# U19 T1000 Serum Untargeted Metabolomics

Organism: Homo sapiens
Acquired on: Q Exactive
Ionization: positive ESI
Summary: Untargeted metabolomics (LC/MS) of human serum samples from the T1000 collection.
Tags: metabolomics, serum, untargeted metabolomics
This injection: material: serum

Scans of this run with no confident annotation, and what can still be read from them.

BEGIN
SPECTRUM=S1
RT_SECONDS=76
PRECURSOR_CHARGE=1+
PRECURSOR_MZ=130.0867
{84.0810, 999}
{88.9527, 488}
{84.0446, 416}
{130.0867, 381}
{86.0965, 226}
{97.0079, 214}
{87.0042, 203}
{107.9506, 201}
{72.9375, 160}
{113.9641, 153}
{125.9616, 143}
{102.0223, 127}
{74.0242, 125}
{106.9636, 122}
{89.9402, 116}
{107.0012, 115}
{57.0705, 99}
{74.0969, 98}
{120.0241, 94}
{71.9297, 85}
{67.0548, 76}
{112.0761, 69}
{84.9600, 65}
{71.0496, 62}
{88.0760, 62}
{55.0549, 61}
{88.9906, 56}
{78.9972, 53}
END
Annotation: Likely formula C6H11NO2 ([M+H]+, ion C6H12NO2+).

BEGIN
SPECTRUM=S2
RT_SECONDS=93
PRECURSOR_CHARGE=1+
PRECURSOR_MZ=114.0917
{114.0917, 999} C6H12NO+ precursor
{72.0812, 343} C4H10N+ (loss of C2H2O)
{72.9375, 219}
{90.9479, 91}
{70.0655, 79} C4H8N+ (loss of C2H4O)
{96.0810, 77} C6H10N+ (loss of H2O)
{69.0452, 59}
{69.0703, 50} C5H9+ (loss of CH3NO)
{55.0548, 49} C4H7+ (loss of C2H5NO)
{85.0763, 47}
{79.0546, 44} C6H7+ (loss of H2O + NH3)
{97.0651, 43} C6H9O+ (loss of NH3)
{68.0499, 43} C4H6N+ (loss of C2H6O)
{55.9349, 40}
{95.0857, 25}
{58.0656, 21} C3H8N+ (loss of C3H4O)
{67.0295, 20}
{86.0603, 20} C4H8NO+ (loss of C2H4)
{108.9586, 17}
{98.0966, 17}
{98.0603, 16} C5H8NO+ (loss of CH4)
{67.0547, 14} C5H7+ (loss of CH5NO)
{96.0447, 10}
{71.0494, 10}
{87.0445, 9}
{78.9901, 8}
{86.0715, 8}
{63.9313, 8}
END
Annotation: Likely formula C6H11NO ([M+H]+, ion C6H12NO+).
Possible structures for C6H11NO [M+H]+ (probability): Caprolactam, OC1=NCCCCC1 0.25; 3-iminohexan-2-one, CCCC(=N)C(C)=O 0.05; other 0.70

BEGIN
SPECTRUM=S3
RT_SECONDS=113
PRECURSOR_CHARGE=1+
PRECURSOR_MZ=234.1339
{104.0708, 999} C4H10NO2+
{216.1229, 107} C10H18NO4+ (loss of H2O)
{234.1344, 102} C10H20NO5+ precursor
{202.1079, 100} C9H16NO4+ (loss of CH4O)
{103.0756, 75} C5H11O2+
{116.0347, 72} C4H6NO3+
{74.9082, 60}
{72.0447, 59} C3H6NO+
{88.0394, 58} C3H6NO2+
{150.9442, 57}
{161.1303, 51}
{203.9601, 51}
{114.8535, 48}
{167.0740, 48}
{131.0864, 47}
{53.0431, 38}
END
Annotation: [M+H]+ of C10H19NO5; best candidate, uncertain: Methyl pantothenate, COC(=O)CCNC(=O)C(O)C(C)(C)CO. Class: Carboxylic acids and derivatives.
Possible structures for C10H19NO5 [M+H]+ (probability): Methyl pantothenate, COC(=O)CCNC(=O)C(O)C(C)(C)CO 0.63; other 0.37

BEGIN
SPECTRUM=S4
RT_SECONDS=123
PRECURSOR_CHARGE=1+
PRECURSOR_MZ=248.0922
{130.0503, 999} C5H8NO3+
{84.0446, 370} C4H6NO+
{91.0544, 216} C7H7+
{102.0553, 151} C4H8NO2+
{136.0763, 140} C8H10NO+
{131.0535, 49}
{124.0872, 36}
{60.0813, 33}
{224.9279, 32}
{137.0796, 31}
{83.0608, 28}
{190.2423, 25}
{117.9044, 25}
{149.0023, 24}
{215.0959, 24}
{201.8858, 23}
{97.0162, 22}
{93.9097, 21}
END
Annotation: Tentatively N-Phenylacetylglutamic acid, O=C(O)CCC(NC(=O)Cc1ccccc1)C(=O)O or a related isomer (C13H15NO5, [M+H-H2O]+). Class: Carboxylic acids and derivatives.
Possible structures for C13H15NO5 [M+H-H2O]+ (probability): N-Phenylacetylglutamic acid, O=C(O)CCC(NC(=O)Cc1ccccc1)C(=O)O 0.44; other 0.56

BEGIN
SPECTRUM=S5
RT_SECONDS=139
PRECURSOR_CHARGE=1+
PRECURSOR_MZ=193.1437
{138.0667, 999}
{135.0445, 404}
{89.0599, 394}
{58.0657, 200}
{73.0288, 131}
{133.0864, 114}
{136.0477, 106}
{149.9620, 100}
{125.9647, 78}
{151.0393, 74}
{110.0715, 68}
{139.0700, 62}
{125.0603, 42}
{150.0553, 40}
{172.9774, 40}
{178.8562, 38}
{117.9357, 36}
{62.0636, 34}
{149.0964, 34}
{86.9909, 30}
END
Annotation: Ion formula C9H21O4+; adduct and structure open. This scan alone may not settle the call. Some main peaks are unassigned, so the spectrum may be mixed.

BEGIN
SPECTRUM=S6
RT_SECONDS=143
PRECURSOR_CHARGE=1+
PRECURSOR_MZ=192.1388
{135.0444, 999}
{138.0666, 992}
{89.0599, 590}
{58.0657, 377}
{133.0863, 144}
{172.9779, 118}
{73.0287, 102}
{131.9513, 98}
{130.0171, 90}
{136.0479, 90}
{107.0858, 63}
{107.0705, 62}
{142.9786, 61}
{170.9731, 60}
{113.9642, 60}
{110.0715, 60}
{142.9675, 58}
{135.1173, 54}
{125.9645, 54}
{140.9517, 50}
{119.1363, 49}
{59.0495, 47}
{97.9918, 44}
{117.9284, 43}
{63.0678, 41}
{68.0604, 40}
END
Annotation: Tentative composition C12H18NO+. This spectrum alone may not be enough to confirm it. Some main peaks are unassigned, so the spectrum may be mixed.

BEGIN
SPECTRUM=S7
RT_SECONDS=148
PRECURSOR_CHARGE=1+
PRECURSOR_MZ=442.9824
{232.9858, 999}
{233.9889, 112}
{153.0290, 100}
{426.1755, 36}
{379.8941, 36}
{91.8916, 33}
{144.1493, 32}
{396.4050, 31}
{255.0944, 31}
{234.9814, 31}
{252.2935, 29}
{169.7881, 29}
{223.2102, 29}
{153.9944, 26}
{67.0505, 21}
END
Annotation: Likely inorganic or metal-containing ion.

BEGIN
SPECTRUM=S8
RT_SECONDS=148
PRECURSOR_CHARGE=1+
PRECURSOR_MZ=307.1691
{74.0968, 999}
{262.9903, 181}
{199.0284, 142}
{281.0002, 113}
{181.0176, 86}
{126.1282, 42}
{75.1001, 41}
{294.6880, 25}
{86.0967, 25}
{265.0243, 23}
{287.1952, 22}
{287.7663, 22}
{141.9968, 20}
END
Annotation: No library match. Formula candidates: C13H27N2O4S+ 0.09. Small ions: 74.0968 C4H12N+.

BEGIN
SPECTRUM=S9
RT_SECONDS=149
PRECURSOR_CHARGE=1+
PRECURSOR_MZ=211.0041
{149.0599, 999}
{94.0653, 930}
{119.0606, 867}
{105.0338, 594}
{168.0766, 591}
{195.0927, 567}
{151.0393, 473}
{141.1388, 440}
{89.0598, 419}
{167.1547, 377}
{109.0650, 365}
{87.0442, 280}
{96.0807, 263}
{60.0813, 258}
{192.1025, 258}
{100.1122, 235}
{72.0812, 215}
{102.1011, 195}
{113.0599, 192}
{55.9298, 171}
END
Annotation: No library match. No confident formula.

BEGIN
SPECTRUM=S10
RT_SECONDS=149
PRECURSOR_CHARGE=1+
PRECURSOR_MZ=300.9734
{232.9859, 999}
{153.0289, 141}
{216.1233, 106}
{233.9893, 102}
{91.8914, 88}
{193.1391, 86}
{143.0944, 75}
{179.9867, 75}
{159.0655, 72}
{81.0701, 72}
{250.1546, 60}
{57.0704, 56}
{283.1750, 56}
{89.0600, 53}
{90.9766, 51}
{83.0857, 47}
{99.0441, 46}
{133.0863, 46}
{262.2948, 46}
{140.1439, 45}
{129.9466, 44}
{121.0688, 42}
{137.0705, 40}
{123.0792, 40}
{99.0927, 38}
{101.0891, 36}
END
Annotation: Likely inorganic or metal-containing ion. This scan alone may not settle the call.

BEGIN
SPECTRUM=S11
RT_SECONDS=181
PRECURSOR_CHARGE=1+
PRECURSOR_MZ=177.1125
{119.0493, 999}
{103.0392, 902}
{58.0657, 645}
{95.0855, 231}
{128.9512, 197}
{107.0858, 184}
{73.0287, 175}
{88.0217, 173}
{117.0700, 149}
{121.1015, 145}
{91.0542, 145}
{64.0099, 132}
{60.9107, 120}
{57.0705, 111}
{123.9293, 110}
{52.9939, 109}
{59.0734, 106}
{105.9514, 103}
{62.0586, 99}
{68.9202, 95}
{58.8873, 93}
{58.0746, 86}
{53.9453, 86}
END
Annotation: Tentative composition C8H17O4+. Some main peaks are unassigned, so the spectrum may be mixed.

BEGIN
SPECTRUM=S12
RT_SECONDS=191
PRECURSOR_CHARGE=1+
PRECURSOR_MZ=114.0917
{72.0811, 999} C4H10N+ (loss of C2H2O)
{114.0916, 440} C6H12NO+ precursor
{70.0655, 173} C4H8N+ (loss of C2H4O)
{96.0809, 162} C6H10N+ (loss of H2O)
{85.0762, 138}
{55.0548, 111} C4H7+ (loss of C2H5NO)
{71.0295, 88}
{72.9375, 74}
{74.0968, 68}
{58.0656, 65} C3H8N+ (loss of C3H4O)
{69.0452, 50}
{98.0965, 48}
{67.0295, 40}
{79.0545, 34}
{68.0499, 31}
{97.0844, 26}
{86.0602, 26}
{69.0703, 25}
{90.9478, 23}
END
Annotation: Likely formula C6H11NO ([M+H]+, ion C6H12NO+).
Possible structures for C6H11NO [M+H]+ (probability): 3-iminohexan-2-one, CCCC(=N)C(C)=O 0.08; 2-Acetylpyrrolidine, CC(=O)C1CCCN1 0.05; 5-iminohexan-2-one, CC(=N)CCC(C)=O 0.03; other 0.84

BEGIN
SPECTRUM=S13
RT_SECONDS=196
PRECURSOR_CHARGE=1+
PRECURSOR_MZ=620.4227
{89.0598, 999} C4H9O2+
{133.0863, 553} C6H13O3+
{59.0497, 176} C3H7O+
{103.0756, 132} C5H11O2+
{147.1018, 107} C7H15O3+
{245.9493, 78}
{87.0443, 77} C4H7O2+
{302.9656, 76}
{438.7426, 72}
{235.0703, 70}
{181.0594, 68}
{402.0116, 66}
{469.8678, 66}
{55.0374, 55}
{51.0132, 54}
{56.0870, 51}
{53.9867, 50}
{50.9954, 50}
END
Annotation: Likely formula C28H58O13 ([M+NH4]+, ion C28H62NO13+). Class: Organooxygen compounds.
Possible structures for C28H58O13 [M+NH4]+ (probability): COCCOCCOCCOCCOCCOCCOCCOCCOCCOCCOCCOCCOC(C)C 0.10; other 0.90

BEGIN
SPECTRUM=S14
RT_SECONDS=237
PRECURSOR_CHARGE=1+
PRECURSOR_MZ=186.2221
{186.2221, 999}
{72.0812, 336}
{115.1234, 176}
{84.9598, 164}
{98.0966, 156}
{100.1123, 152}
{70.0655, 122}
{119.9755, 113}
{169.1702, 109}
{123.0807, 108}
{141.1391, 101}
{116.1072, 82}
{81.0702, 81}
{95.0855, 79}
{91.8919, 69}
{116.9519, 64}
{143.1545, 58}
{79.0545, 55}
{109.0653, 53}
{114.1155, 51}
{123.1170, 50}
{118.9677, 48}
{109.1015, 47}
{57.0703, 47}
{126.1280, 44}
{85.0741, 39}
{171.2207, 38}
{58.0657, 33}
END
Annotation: Tentative composition C12H28N+.

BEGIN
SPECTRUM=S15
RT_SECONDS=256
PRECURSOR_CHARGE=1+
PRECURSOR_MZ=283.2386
{193.1957, 999} C14H25+ (loss of C2H6N2O2)
{283.2382, 901} C16H31N2O2+ precursor
{253.2278, 524} C15H29N2O+ (loss of CH2O)
{109.1015, 362} C8H13+
{169.1338, 322} C9H17N2O+
{95.0856, 316} C7H11+
{80.9481, 295}
{137.1328, 232} C10H17+
{81.0701, 225} C6H9+
{123.1171, 201} C9H15+
{240.2323, 147} C15H30NO+ (loss of HNCO)
{194.1991, 145}
{90.9769, 137}
{91.8914, 117}
{151.1485, 115} C11H19+
{57.0704, 106} C4H9+
{239.1499, 102}
{69.0704, 101} C5H9+
{97.1014, 99} C7H13+
{89.0600, 92}
{135.1174, 79} C10H15+
{73.0399, 77} C2H5N2O+
{210.2224, 74} C14H28N+ (loss of C2H3NO2)
{61.0401, 68}
{187.1489, 65} C14H19+ (loss of C2H12N2O2)
{124.1204, 59}
{216.9229, 59}
{157.1341, 59} C8H17N2O+
END
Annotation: Likely formula C16H30N2O2 ([M+H]+, ion C16H31N2O2+).

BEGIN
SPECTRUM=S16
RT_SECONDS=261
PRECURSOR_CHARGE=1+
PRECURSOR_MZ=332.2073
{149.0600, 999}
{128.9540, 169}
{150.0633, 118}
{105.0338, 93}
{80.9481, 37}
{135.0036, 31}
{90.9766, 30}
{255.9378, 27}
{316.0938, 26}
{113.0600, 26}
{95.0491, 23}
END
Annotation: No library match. Formula candidates: C16H30NO6+ 0.56. Under C16H30NO6+: fragments: 149.0600 C9H9O2+, 105.0338 C7H5O+.

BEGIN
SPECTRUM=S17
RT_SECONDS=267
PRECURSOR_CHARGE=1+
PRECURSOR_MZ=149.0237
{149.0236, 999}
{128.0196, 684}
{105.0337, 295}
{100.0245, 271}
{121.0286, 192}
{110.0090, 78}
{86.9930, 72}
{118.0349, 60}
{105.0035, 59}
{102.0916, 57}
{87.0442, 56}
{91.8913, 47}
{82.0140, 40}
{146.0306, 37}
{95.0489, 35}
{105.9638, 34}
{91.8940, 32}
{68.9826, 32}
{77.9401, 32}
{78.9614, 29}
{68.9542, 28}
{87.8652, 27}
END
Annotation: Ion formula C8H5O3+; adduct and structure open. This scan alone may not settle the call.

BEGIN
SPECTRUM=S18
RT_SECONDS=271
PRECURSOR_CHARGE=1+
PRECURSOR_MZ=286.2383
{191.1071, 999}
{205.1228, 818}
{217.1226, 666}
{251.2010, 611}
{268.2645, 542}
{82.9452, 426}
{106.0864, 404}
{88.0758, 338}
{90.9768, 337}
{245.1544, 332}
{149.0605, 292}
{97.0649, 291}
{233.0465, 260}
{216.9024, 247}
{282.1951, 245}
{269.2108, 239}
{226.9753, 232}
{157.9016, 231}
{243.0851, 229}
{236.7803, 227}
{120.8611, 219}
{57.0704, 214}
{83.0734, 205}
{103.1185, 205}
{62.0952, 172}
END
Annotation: Tentative composition C16H32NO3+. Some main peaks are unassigned, so the spectrum may be mixed.

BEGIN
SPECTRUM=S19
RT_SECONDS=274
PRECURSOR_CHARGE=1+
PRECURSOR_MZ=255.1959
{237.1854, 999} C15H25O2+ (loss of H2O)
{191.1800, 709} C14H23+ (loss of CH2O2 + H2O)
{109.1015, 676} C8H13+
{69.0703, 634} C5H9+
{121.1015, 526} C9H13+
{219.1745, 512} C15H23O+ (loss of 2 H2O)
{95.0856, 384} C7H11+
{135.1174, 361} C10H15+
{107.0857, 310} C8H11+
{83.0857, 307} C6H11+
{137.0965, 299} C9H13O+
{212.2375, 265}
{113.0600, 263} C6H9O2+
{161.1325, 258} C12H17+ (loss of C3H10O3)
{179.1432, 238} C12H19O+ (loss of C3H8O2)
{177.1644, 210} C13H21+ (loss of C2H6O3)
{91.8908, 176}
{151.1122, 175} C10H15O+
{123.0807, 164} C8H11O+
{175.1484, 163} C13H19+ (loss of C2H8O3)
{60.0449, 162}
{238.1887, 159}
{125.0966, 156} C8H13O+
{89.0599, 153}
{201.1644, 145} C15H21+ (loss of 3 H2O)
{232.9288, 139}
{85.0650, 137} C5H9O+
{111.0807, 134} C7H11O+
END
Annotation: Likely formula C15H26O3 ([M+H]+, ion C15H27O3+).
